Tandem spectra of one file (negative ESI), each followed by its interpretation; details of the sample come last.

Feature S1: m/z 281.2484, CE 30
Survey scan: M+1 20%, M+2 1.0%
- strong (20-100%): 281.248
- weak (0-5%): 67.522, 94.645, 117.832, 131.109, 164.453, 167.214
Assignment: Ion formula C18H33O2-; adduct and structure open. Possibly formed in the source. Observed at 9.8 min.

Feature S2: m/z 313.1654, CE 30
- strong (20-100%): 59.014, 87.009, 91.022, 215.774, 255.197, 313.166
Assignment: Best ion formula, uncertain: C16H25O6-. This scan alone may not settle the call. Estimated probability 0.85. The spectrum may be mixed. Observed at 9.8 min.
Fragment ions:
- 313.166: C16H25O6- (precursor)
- 87.009: C3H3O3-
- 59.014: C2H3O2-

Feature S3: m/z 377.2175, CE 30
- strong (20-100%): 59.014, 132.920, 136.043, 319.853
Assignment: Best ion formula, uncertain: C18H33O8-. Some main peaks are unassigned, so the spectrum may be mixed. The spectrum may be mixed. Observed at 9.8 min.

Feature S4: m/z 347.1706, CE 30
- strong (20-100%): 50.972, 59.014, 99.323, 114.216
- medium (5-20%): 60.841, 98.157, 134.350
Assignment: Ion formula C16H27O8-; adduct and structure open. This scan alone may not settle the call. Some main peaks are unassigned, so the spectrum may be mixed. The spectrum may be mixed. Observed at 9.9 min.

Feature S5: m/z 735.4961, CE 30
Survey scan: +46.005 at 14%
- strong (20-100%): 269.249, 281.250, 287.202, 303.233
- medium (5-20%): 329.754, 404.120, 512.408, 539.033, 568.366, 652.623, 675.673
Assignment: Ion C42H72O8P-, likely [M-H]- of C42H73O8P; structure open. Estimated probability 0.78. Observed at 9.8 min.
Fragment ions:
- 303.233: C20H31O2-
- 287.202: C19H27O2-
- 269.249: C17H33O2-

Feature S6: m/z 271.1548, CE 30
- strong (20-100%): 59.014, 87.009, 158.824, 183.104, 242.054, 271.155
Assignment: Best ion formula, uncertain: C14H23O5-. Estimated probability 0.80. The spectrum may be mixed. Observed at 9.8 min.
Fragment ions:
- 271.155: C14H23O5- (precursor)
- 87.009: C3H3O3- loss of C11H20O2
- 59.014: C2H3O2-

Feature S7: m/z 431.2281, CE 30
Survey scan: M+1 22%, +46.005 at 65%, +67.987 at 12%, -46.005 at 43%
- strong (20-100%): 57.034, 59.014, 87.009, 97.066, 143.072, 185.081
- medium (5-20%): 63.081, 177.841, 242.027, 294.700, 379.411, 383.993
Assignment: Best ion formula, uncertain: C21H35O9-. Estimated probability 0.85. Observed at 9.9 min.
Fragment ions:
- 185.081: C9H13O4-
- 143.072: C7H11O3-
- 97.066: C6H9O-
- 87.009: C3H3O3-
- 59.014: C2H3O2-
- 57.034: C3H5O-

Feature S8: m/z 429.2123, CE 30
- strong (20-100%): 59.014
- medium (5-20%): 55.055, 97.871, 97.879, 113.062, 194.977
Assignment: Best ion formula, uncertain: C21H33O9-. This scan alone may not settle the call. Estimated probability 0.83. The spectrum may be mixed. Observed at 9.9 min.
Fragment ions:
- 59.014: C2H3O2-
- 55.055: C4H7-

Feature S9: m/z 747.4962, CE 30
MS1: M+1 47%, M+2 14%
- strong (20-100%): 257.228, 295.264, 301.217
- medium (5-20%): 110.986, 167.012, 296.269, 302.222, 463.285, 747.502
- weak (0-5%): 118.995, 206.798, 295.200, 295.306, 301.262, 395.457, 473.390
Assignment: [M-H]- of C43H73O8P; a weak lead is CCC=CCC=CCC=CCC=CCC=CCCCC(=O)OC(COC(=O)CCCCCCCC=CCCCCCCCCC)COP(=O)(O)OC or something close to it. Likely class: Glycerophospholipids. Estimated probability 0.62. Observed at 9.9 min.
Fragment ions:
- 747.502: C43H72O8P- (precursor)
- 301.217: C20H29O2-
- 295.264: C19H35O2-
- 257.228: C19H29-
- 167.012: C4H8O5P-
- 110.986: CH4O4P-
Chance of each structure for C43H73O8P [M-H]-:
- CCC=CCC=CCC=CCC=CCC=CCCCC(=O)OC(COC(=O)CCCCCCCC=CCCCCCCCCC)COP(=O)(O)OC, p=62%
- CCC=CCC=CCC=CCC=CCCCCC(=O)OC(COC(=O)CCCCCCCCCC=CCC=CCCCCCC)COP(=O)(O)OC, p=4%
- none of these, p=34%

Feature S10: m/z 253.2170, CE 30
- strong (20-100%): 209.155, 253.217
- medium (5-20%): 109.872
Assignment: Ion C16H29O2-, likely [M-H]- of C16H30O2; structure open. This scan alone may not settle the call. Estimated probability 0.72. The spectrum may be mixed. Observed at 9.8 min.
Fragment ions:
- 253.217: C16H29O2- (precursor)
- 209.155: C13H21O2- loss of C3H8

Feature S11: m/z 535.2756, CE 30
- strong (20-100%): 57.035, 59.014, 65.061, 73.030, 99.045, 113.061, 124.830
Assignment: Best ion formula, uncertain: C25H43O12-. Another ion of the same compound would help confirm this. Estimated probability 0.79. The spectrum may be mixed. Observed at 9.8 min.
Fragment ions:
- 113.061: C6H9O2-
- 99.045: C5H7O2-
- 73.030: C3H5O2-
- 59.014: C2H3O2-
- 57.035: C3H5O-

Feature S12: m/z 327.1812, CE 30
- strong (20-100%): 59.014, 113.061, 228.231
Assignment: Best ion formula, uncertain: C17H27O6-. Estimated probability 0.85. The spectrum may be mixed. Observed at 9.8 min.
Fragment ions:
- 113.061: C6H9O2-
- 59.014: C2H3O2-

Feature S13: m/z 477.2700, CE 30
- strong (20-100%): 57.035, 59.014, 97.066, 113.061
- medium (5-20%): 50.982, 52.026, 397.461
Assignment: Best ion formula, uncertain: C23H41O10-. Another ion of the same compound would help confirm this. Estimated probability 0.79. The spectrum may be mixed. Observed at 9.8 min.
Fragment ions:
- 113.061: C6H9O2-
- 97.066: C6H9O-
- 59.014: C2H3O2-
- 57.035: C3H5O-

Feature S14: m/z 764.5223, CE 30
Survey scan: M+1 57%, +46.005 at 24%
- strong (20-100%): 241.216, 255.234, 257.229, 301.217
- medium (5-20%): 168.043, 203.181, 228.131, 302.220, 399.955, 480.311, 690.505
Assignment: [M-H]- of C43H76NO8P; a weak lead is CCC=CCC=CCC=CCC=CCC=CCCCC(=O)OCC(COP(=O)(O)OCCN(C)C)OC(=O)CCCCCCCCCCCCCCC or something close to it. Likely class: Glycerophospholipids. Estimated probability 0.52. Observed at 9.8 min.
Fragment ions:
- 480.311: C23H47NO7P-
- 301.217: C20H29O2-
- 241.216: C15H29O2-
- 203.181: C15H23-
- 168.043: C4H11NO4P-
Chance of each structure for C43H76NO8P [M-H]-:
- CCC=CCC=CCC=CCC=CCC=CCCCC(=O)OC(COC(=O)CCCCCCCCCCCCCCC)COP(=O)(O)OCCN(C)C, p=18%
- CCC=CCC=CCC=CCC=CCC=CCCCC(=O)OCC(COP(=O)(O)OCCN(C)C)OC(=O)CCCCCCCCCCCCCCC, p=18%
- CCC=CCC=CCC=CCC=CCCCCC(=O)OCC(COP(=O)(O)OCCN(C)C)OC(=O)CCCCCCCC=CCCCCCCCC, p=3%
- none of these, p=61%

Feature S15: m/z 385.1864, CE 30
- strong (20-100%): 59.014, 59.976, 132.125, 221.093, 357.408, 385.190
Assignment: Ion formula C19H29O8-; adduct and structure open. This scan alone may not settle the call. The spectrum may be mixed. Observed at 9.8 min.

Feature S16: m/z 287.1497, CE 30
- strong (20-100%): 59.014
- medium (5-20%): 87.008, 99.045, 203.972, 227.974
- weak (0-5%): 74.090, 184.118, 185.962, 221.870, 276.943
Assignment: Best ion formula, uncertain: C14H23O6-. Estimated probability 0.57. The spectrum may be mixed. Observed at 9.9 min.
Fragment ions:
- 99.045: C5H7O2- loss of C9H16O4
- 87.008: C3H3O3-
- 59.014: C2H3O2-

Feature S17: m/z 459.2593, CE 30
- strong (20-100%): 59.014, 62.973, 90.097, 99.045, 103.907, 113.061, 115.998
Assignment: Best ion formula, uncertain: C23H39O9-. Estimated probability 0.67. The spectrum may be mixed. Observed at 9.8 min.
Fragment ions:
- 113.061: C6H9O2-
- 99.045: C5H7O2-
- 59.014: C2H3O2-

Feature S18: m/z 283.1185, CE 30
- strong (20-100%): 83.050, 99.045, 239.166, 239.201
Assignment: Ion formula C14H19O6-; adduct and structure open. This scan alone may not settle the call. Estimated probability 0.91. The spectrum may be mixed. Observed at 9.9 min.
Fragment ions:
- 99.045: C5H7O2- loss of C9H12O4
- 83.050: C5H7O-

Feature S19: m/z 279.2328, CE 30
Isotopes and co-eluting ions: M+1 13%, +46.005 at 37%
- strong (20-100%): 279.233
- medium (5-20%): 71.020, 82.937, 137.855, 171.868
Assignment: Best ion formula, uncertain: C18H31O2-. This scan alone may not settle the call. Observed at 9.9 min.

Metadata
MS platform: Thermo Orbitrap ID-X Tribrid
This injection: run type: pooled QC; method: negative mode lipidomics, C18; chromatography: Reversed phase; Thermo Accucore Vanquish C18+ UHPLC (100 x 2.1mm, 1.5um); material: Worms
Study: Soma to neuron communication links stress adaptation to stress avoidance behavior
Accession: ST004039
